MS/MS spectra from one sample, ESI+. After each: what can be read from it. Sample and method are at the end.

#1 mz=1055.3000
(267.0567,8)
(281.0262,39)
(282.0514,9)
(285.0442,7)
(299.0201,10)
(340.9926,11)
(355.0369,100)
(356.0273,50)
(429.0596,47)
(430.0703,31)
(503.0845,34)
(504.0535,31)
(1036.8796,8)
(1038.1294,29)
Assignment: Reads as siloxane background ion. A better scan would help confirm this. (p = 0.93). RT = 1510 s

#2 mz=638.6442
(266.2845,17) <C18H36N+>
(283.2635,8) <C18H35O2+>
(284.2951,34) <C18H38NO+>
(302.3055,8) <C18H40NO2+>
(311.2946,8) <C20H39O2+>
(354.3735,17) <C23H48NO+>
(602.6245,7) <C41H80NO+ (2 H2O lost)>
(620.6341,100) <C41H82NO2+ (H2O lost)>
Assignment: Probably Cer 41:0;O2, C41H83NO3, as [M+H]+. (p = 0.82). RT = 1514 s

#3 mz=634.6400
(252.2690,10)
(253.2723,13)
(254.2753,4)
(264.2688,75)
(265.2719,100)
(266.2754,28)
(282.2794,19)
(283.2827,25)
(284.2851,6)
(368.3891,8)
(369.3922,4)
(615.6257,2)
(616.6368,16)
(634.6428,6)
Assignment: Ion formula probably C42H82NO2+. The selected precursor is its M+2 isotope peak. RT = 1520 s

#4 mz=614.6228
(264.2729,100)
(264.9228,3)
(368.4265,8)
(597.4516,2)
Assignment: Ion formula probably C42H80NO+. This ion alone may not settle the call. Some main peaks are unassigned, so the spectrum may be mixed. RT = 1523 s

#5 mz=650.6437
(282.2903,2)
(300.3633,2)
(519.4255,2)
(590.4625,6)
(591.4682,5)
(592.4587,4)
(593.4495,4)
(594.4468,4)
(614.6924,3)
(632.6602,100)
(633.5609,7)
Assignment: Composition C42H84NO3+; not identified further. A better scan would help confirm this. Some main peaks are unassigned, so the spectrum may be mixed. RT = 1529 s

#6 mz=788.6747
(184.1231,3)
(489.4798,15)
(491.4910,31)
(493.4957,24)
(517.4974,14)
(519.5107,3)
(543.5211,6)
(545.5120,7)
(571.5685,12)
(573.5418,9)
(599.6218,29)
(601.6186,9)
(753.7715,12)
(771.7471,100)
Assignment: Ion formula probably C49H90NO6+. RT = 1537 s

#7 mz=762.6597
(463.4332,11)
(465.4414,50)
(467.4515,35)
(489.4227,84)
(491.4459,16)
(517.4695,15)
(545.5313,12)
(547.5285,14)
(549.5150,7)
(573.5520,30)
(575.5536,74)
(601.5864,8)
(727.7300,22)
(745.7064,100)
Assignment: Ion formula probably C47H88NO6+. RT = 1538 s

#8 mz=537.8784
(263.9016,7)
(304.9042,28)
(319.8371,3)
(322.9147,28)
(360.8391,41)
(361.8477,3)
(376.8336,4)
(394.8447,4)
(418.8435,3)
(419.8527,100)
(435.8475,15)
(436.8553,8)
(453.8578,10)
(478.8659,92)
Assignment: Reads as inorganic or metal-containing ion. (p = 0.80). RT = 1539 s

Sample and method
Sample origin: Homo sapiens
Mass spectrometer: LTQ Velos ETD
Study design: Plasma lipidomics (LC-MS/MS) and metabolomics of patients with undiagnosed diseases and their family members, compared with a reference population of healthy individuals. Runs include blanks and NIST plasma and pooled QC samples across batches.
Material: blood plasma
Method: LC-MS/MS lipidomics, positive mode
Clinical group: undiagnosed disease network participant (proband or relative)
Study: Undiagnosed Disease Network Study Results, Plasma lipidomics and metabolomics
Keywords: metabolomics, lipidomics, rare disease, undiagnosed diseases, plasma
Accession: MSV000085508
